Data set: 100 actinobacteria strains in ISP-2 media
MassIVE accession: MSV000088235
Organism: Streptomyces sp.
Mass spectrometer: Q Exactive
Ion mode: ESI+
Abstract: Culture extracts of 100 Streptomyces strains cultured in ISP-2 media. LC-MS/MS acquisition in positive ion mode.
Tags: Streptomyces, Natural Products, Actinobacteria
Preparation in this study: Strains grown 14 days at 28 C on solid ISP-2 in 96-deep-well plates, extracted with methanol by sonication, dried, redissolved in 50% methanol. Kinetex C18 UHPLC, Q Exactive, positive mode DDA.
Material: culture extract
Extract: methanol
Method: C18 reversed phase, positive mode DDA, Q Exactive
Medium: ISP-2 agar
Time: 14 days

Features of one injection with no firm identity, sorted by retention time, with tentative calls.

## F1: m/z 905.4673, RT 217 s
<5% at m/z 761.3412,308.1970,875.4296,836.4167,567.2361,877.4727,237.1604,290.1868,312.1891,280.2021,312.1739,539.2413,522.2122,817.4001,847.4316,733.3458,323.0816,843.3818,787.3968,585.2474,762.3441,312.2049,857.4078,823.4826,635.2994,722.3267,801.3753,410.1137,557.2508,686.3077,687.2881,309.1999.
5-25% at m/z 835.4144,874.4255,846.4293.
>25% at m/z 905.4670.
Precursor loses CO to 877.4727, CH5N to 874.4255.

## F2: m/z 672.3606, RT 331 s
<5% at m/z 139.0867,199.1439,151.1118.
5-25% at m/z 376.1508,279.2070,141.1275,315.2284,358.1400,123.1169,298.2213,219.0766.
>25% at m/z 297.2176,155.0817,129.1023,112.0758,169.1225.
Fragments with one fitting formula: 169.1225 C10H17O2+, 155.0817 C7H11N2O2+, 141.1275 C9H17O+, 129.1023 C6H13N2O+, 123.1169 C9H15+, 112.0758 C6H10NO+.

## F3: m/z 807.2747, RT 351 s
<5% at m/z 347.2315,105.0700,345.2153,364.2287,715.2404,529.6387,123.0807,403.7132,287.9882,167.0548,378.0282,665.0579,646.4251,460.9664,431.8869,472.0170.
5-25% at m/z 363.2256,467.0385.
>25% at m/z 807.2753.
Fragments with one fitting formula: 123.0807 C8H11O+, 105.0700 C8H9+.

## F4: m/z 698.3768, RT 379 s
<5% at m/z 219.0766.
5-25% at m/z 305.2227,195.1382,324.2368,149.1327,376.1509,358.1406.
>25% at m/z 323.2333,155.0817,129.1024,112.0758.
Fragments with one fitting formula: 155.0817 C7H11N2O2+, 149.1327 C11H17+, 129.1024 C6H13N2O+, 112.0758 C6H10NO+.

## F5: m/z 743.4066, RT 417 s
<5% at m/z 125.1326,151.1484,111.1170.
5-25% at m/z 109.0286 [C6H5O2+],401.2905 [C22H41O6+],384.2831,109.1013 [C8H13+],123.1169 [C9H15+],257.2477 [C16H33O2+],137.1328 [C10H17+],173.0447 [C7H9O5+],240.2406,221.2267 [C16H29+],163.0604 [C6H11O5+].
>25% at m/z 383.2797 [C22H39O5+],239.2372 [C16H31O+],145.0497 [C6H9O4+],127.0391 [C6H7O3+].
Likely formula C34H62O17 ([M+H]+, ion C34H63O17+). Confidence 0.79.

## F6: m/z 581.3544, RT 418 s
<5% at m/z 111.0805 [C7H11O+],113.0599 [C6H9O2+],101.0598,151.1482,137.0959.
5-25% at m/z 123.1170 [C9H15+],384.2831,257.2477 [C16H33O2+],137.1327 [C10H17+],401.2909 [C22H41O6+ (loss of C6H12O6)],221.2269 [C16H29+],240.2411,123.0804 [C8H11O+],125.1326 [C9H17+],115.0753 [C6H11O2+],111.1169 [C8H15+].
>25% at m/z 145.0497 [C6H9O4+],383.2797 [C22H39O5+ (loss of C6H14O7)],239.2372 [C16H31O+],127.0391 [C6H7O3+],109.0286 [C6H5O2+],109.1013 [C8H13+].
Likely formula C28H52O12 ([M+H]+, ion C28H53O12+). Confidence 0.78.
Chance of each structure for C28H52O12 [M+H]+: CCCCCCCCCCCCCCCC(=O)OCC1OC(CO)(OC2OC(CO)C(O)C(O)C2O)C(O)C1O (0.14); CCCCCCCCCCCCCCCC(=O)OCC1OC(OC2(CO)OC(CO)C(O)C2O)C(O)C(O)C1O (0.10); CCCCCCCCCCCCCCCC(=O)OC1C(O)C(CO)OC1(CO)OC1OC(CO)C(O)C(O)C1O (0.09); 2-O-hexadecanoyl-alpha,alpha-trehalose, CCCCCCCCCCCCCCCC(=O)OC1C(OC2OC(CO)C(O)C(O)C2O)OC(CO)C(O)C1O (0.06); alpha,alpha'-Trehalose 6-palmitate, CCCCCCCCCCCCCCCC(=O)OCC1OC(OC2OC(CO)C(O)C(O)C2O)C(O)C(O)C1O (0.05); not listed (0.56)

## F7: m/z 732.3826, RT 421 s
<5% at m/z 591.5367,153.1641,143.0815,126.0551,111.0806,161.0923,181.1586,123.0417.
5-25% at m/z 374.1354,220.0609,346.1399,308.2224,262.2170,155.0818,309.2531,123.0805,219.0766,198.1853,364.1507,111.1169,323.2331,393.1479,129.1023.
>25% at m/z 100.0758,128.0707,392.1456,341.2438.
Fragments with one fitting formula: 129.1023 C6H13N2O+, 128.0707 C6H10NO2+, 123.0805 C8H11O+, 111.1169 C8H15+, 100.0758 C5H10NO+.

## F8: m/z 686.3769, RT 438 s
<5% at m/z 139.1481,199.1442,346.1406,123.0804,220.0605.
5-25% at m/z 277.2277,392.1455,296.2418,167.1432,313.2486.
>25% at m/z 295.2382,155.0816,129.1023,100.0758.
Fragments with one fitting formula: 167.1432 C11H19O+, 155.0816 C7H11N2O2+, 129.1023 C6H13N2O+, 100.0758 C5H10NO+.
